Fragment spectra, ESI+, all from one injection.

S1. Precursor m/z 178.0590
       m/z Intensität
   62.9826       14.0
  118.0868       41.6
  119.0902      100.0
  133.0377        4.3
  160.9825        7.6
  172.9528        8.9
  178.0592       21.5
Ion formula C6H9N3NaO2+; adduct and structure open. Much of the strong signal is not assigned to this ion. It comes off at 18 s.

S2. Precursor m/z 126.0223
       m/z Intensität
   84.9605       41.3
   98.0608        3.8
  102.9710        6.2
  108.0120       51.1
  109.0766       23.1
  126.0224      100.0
[M+H]+ of C2H7NO3S: Taurine, NCCS(=O)(=O)O. It comes off at 20 s.

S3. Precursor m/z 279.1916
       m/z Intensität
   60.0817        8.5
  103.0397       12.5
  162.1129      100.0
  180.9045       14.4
Tentative composition C12H27N2O5+. This ion alone may not settle the call. It comes off at 20 s.
Peak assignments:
  m/z 60.0817 C3H10N+
  m/z 103.0397 C4H7O3+
  m/z 162.1129 C7H16NO3+

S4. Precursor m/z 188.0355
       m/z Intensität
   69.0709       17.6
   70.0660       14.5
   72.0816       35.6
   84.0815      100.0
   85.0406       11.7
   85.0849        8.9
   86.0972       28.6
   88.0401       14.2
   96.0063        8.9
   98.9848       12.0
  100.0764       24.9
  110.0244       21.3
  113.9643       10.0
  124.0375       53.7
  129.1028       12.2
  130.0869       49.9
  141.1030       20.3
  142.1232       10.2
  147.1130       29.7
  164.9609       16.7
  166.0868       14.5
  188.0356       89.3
Likely Methionine sulfoxide, C[S+]([O-])CCC(N)C(=O)O (C5H11NO3S, [M+Na]+). A better scan would help confirm this. It comes off at 25 s.
Peak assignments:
  m/z 69.0709 C5H9+
  m/z 70.0660 C4H8N+
  m/z 72.0816 C4H10N+
  m/z 84.0815 C5H10N+
  m/z 88.0401 C3H6NO2+ loss of C2H5NaOS
  m/z 96.0063 C2H3NNaO2+ loss of C3H8OS
  m/z 100.0764 C5H10NO+ loss of HNaO2S
  m/z 124.0375 C4H7NNaO2+ loss of CH4OS
  m/z 188.0356 precursor
Structure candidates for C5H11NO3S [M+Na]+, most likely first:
  Methionine sulfoxide, C[S+]([O-])CCC(N)C(=O)O: 0.79
  other: 0.21

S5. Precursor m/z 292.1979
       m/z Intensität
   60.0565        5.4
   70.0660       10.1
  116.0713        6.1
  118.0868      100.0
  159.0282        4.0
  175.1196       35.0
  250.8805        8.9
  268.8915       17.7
By mass alone: 70.0660 C4H8N+. It comes off at 23 s.

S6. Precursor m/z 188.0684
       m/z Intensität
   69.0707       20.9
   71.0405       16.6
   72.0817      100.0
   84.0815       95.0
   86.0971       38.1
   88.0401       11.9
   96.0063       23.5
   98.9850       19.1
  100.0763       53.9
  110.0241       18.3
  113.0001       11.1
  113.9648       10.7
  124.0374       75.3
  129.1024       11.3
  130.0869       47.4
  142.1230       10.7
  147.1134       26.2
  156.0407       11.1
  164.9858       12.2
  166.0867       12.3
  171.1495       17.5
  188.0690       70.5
By mass alone: 110.0241 C5H4NO2+, 100.0763 C5H10NO+, 88.0401 C3H6NO2+, 84.0815 C5H10N+, 69.0707 C5H9+. It comes off at 22 s.

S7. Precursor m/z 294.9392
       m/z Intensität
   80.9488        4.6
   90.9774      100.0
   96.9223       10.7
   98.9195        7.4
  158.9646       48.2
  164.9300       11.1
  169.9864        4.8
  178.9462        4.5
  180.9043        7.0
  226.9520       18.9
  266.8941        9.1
Likely inorganic or metal-containing ion. It comes off at 15 s.

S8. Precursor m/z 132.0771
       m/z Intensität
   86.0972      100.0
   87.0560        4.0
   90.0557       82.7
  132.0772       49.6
Ion formula C4H10N3O2+; adduct and structure open. It comes off at 19 s.

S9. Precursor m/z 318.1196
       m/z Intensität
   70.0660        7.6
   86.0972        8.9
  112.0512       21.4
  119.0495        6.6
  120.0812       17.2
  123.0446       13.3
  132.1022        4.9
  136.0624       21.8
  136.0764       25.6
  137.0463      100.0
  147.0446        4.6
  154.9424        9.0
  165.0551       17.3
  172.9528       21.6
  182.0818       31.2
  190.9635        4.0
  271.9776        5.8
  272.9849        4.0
Tentative composition C13H20NO8+. Possibly formed in the source. It comes off at 27 s.

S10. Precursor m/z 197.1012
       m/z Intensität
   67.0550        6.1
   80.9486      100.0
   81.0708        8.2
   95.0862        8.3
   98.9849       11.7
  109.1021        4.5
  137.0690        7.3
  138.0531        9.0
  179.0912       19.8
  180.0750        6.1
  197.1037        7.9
Ion formula C6H14N4NaO2+; adduct and structure open. Much of the strong signal is not assigned to this ion. It comes off at 23 s.

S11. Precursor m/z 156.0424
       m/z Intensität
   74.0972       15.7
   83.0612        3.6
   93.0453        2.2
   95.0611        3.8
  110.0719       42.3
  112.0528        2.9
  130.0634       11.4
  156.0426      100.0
By mass alone: 93.0453 C5H5N2+. It comes off at 15 s.

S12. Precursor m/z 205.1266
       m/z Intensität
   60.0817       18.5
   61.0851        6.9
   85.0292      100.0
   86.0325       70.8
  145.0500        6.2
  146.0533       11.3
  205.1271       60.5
Ion formula C9H18NO4+; adduct and structure open. Class: Carboxylic acids and derivatives. What was isolated is the M+1 isotope of that ion. It comes off at 25 s.

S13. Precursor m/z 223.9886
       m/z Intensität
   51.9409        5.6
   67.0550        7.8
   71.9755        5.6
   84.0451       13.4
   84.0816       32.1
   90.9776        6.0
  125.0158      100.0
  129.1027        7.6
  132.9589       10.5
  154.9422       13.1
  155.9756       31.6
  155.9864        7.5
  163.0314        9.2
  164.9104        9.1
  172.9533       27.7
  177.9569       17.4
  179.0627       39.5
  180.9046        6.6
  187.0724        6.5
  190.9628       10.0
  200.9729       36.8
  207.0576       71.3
Likely inorganic or metal-containing ion. It comes off at 14 s.

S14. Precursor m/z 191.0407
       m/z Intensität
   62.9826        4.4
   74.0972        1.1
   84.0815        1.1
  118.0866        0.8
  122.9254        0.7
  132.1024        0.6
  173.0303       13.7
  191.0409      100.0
Losses from the precursor: H2O to 173.0303. It comes off at 16 s.

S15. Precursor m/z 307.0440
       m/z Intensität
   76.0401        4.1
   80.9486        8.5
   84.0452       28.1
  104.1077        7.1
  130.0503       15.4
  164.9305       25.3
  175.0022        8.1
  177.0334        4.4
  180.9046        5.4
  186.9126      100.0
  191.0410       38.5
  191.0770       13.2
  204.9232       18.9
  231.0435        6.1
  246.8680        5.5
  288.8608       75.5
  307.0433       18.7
Tentative composition C10H12KN4O5+. This ion alone may not settle the call. Much of the strong signal is not assigned to this ion. It comes off at 19 s.

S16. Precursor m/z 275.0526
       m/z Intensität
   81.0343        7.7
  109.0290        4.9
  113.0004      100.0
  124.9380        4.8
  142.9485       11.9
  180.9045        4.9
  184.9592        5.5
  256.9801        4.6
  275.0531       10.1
Tentatively COP(=O)(O)OC1C(O)C(O)C(O)C(O)C1O (C7H15O9P, [M+H]+). It comes off at 22 s.
Peak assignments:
  m/z 81.0343 C5H5O+
  m/z 109.0290 C6H5O2+
  m/z 113.0004 CH6O4P+
  m/z 275.0531 precursor
Structure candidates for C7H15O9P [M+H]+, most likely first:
  COP(=O)(O)OC1C(O)C(O)C(O)C(O)C1O: 0.69
  other: 0.31

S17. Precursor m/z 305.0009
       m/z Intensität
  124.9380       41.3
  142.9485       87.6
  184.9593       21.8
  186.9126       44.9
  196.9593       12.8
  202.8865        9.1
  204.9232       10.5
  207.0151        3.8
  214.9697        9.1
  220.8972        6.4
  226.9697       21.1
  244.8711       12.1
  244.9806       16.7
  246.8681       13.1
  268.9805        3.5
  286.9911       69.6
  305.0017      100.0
Likely inorganic or metal-containing ion. It comes off at 21 s.

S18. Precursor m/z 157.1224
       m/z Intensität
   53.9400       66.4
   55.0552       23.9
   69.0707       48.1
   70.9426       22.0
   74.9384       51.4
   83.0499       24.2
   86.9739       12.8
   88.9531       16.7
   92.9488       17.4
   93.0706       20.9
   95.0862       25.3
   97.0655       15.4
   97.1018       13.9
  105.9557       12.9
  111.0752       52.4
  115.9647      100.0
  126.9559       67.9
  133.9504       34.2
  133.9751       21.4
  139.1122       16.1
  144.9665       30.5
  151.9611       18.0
Losses from the precursor: H2O to 139.1122, C2H4O2 to 97.1018. By mass alone: 97.1018 C7H13+, 97.0655 C6H9O+, 95.0862 C7H11+, 83.0499 C5H7O+, 69.0707 C5H9+, 55.0552 C4H7+. It comes off at 14 s.

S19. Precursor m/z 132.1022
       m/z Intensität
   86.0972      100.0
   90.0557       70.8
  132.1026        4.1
Tentatively Leucine, CC(C)CC(N)C(=O)O or a related isomer (C6H13NO2, [M+H]+). Class: Carboxylic acids and derivatives. It comes off at 19 s.
Peak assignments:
  m/z 86.0972 C5H12N+ loss of CH2O2
  m/z 90.0557 C3H8NO2+ loss of C3H6
  m/z 132.1026 precursor
Structure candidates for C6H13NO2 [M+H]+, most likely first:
  Leucine, CC(C)CC(N)C(=O)O: 0.55
  Isoleucine, CCC(C)C(N)C(=O)O: 0.06
  other: 0.39

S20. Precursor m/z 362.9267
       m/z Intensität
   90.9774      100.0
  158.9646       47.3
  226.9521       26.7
Likely inorganic or metal-containing ion. It comes off at 15 s.

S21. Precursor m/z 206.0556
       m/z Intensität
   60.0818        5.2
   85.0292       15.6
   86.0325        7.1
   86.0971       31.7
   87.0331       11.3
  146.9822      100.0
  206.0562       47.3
Likely Phosphocholine, C[N+](C)(C)CCOP(=O)([O-])O (C5H14NO4P, [M+Na]+). Class: Organic phosphoric acids and derivatives. It comes off at 19 s.
Peak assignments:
  m/z 60.0818 C3H10N+ protonated trimethylamine
  m/z 86.0971 C5H12N+
  m/z 146.9822 C2H5NaO4P+ loss of C3H9N
  m/z 206.0562 precursor
Structure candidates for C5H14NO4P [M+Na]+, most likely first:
  Phosphocholine, C[N+](C)(C)CCOP(=O)([O-])O: 0.90
  other: 0.10

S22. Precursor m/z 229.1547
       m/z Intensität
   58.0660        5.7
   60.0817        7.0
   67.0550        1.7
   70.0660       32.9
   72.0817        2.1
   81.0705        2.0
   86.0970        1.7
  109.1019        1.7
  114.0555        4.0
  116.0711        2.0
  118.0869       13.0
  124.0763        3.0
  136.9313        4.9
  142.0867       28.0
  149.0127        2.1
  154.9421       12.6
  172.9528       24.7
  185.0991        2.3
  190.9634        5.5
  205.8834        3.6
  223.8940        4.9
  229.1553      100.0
Tentative composition C11H21N2O3+. It comes off at 26 s.
Peak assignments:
  m/z 58.0660 C3H8N+
  m/z 60.0817 C3H10N+
  m/z 67.0550 C5H7+
  m/z 70.0660 C4H8N+
  m/z 72.0817 C4H10N+
  m/z 81.0705 C6H9+
  m/z 86.0970 C5H12N+
  m/z 109.1019 C8H13+
  m/z 114.0555 C5H8NO2+
  m/z 116.0711 C5H10NO2+
  m/z 118.0869 C5H12NO2+
  m/z 124.0763 C7H10NO+
  m/z 142.0867 C7H12NO2+ loss of C4H9NO
  m/z 229.1553 precursor
Structure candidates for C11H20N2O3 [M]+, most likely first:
  Tmap, CC(C(=O)N1CCCC1C(=O)[O-])[N+](C)(C)C: 0.24
  other: 0.76

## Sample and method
Organism or sample type: Mus musculus
Acquired on: Q Exactive Plus
Study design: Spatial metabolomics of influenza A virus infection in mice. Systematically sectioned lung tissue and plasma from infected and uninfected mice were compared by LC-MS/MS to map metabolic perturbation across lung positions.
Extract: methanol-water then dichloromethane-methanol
Material: lung tissue
Health: influenza
Method: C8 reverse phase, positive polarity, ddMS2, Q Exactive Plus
Treatment: influenza A virus infection
Latitude and longitude as deposited: 35.19 N, 97.44 W
Dataset: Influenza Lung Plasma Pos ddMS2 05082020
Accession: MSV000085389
